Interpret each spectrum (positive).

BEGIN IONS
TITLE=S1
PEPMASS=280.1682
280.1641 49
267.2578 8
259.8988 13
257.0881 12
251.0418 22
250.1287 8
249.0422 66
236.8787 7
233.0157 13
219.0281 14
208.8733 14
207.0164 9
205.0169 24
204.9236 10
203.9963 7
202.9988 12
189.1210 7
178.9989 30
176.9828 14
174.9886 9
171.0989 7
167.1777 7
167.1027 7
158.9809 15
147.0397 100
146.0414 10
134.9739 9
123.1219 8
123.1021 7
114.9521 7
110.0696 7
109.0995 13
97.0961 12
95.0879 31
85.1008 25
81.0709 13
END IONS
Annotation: Formula: undetermined. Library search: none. It comes off at 8.1 min.

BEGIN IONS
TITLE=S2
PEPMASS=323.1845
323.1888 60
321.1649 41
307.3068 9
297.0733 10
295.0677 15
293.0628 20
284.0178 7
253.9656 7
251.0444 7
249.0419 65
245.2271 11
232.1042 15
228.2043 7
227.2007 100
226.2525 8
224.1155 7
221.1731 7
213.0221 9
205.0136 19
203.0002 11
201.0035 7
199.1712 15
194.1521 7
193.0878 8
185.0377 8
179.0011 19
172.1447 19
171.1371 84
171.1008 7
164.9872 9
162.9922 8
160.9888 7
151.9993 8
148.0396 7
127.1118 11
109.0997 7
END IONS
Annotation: Formula: undetermined. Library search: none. It comes off at 8.2 min.

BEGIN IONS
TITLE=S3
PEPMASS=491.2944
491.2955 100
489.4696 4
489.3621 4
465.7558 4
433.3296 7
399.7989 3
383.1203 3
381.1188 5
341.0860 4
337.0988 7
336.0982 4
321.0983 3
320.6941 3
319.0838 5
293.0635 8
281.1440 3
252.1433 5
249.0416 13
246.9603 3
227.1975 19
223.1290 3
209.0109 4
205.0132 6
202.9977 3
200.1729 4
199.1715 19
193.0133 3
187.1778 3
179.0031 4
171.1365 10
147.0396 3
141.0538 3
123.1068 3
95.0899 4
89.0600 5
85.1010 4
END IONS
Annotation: Formula: undetermined. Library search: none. It comes off at 8.3 min.

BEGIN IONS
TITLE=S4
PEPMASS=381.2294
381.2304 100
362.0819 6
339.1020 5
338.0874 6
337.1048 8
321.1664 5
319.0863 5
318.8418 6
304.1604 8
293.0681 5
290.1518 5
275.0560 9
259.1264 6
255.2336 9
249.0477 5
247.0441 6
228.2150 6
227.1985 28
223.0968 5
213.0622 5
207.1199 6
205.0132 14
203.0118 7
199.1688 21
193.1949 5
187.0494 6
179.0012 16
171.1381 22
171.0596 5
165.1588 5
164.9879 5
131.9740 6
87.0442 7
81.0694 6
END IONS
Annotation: Formula: undetermined. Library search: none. It comes off at 8.6 min.

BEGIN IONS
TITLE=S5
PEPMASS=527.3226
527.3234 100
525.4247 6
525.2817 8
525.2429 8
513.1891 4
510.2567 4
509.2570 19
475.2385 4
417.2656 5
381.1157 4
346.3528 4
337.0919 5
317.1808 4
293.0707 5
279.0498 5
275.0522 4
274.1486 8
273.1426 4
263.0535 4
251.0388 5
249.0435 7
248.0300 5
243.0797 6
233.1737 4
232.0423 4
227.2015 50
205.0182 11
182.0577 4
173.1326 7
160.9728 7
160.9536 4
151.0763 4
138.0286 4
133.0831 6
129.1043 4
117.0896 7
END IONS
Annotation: Formula: undetermined. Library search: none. It comes off at 8.7 min.

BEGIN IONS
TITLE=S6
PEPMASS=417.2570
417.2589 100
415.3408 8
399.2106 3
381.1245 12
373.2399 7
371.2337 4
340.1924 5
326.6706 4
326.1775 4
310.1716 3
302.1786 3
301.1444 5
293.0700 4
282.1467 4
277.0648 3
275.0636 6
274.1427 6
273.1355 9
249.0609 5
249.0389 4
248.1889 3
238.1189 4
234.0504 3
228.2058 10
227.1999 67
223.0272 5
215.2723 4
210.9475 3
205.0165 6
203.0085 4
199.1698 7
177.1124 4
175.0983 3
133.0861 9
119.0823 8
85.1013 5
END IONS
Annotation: Formula: undetermined. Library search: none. It comes off at 8.9 min.

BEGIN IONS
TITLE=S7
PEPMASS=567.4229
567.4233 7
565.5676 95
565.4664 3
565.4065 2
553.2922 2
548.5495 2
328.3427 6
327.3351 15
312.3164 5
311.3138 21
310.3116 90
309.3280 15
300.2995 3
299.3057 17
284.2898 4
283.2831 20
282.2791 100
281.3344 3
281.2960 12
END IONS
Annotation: Ion formula probably C36H56NO4+. The selected precursor is its M+1 isotope peak. It comes off at 9.3 min.

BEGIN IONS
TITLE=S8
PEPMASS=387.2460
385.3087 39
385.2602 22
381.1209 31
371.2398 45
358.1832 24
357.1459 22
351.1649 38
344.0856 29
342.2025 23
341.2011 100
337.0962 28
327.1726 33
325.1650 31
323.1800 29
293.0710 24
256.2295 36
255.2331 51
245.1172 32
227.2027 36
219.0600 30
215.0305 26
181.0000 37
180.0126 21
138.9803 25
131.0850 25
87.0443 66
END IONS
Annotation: Formula: undetermined. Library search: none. It comes off at 9.5 min.

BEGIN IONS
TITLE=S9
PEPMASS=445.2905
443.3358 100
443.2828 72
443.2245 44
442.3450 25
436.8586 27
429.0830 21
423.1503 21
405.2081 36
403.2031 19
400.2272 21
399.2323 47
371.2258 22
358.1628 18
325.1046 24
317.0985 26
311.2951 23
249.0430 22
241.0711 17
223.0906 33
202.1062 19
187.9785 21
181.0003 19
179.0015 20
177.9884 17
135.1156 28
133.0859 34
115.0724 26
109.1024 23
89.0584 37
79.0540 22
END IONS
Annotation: Formula: undetermined. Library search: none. It comes off at 9.8 min.

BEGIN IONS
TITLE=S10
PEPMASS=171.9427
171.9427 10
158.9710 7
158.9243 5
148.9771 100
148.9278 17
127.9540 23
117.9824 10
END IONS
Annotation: Likely inorganic or metal-containing ion. Confidence 0.80. It comes off at 10.3 min.

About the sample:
Source: Homo sapiens
MS platform: maXis
Preparation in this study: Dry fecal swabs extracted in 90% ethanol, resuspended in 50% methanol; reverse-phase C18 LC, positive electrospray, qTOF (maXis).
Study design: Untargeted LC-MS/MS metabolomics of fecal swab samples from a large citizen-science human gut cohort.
Material: feces
Extract: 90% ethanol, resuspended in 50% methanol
Dataset: AmericanGut3K dataset
Accession: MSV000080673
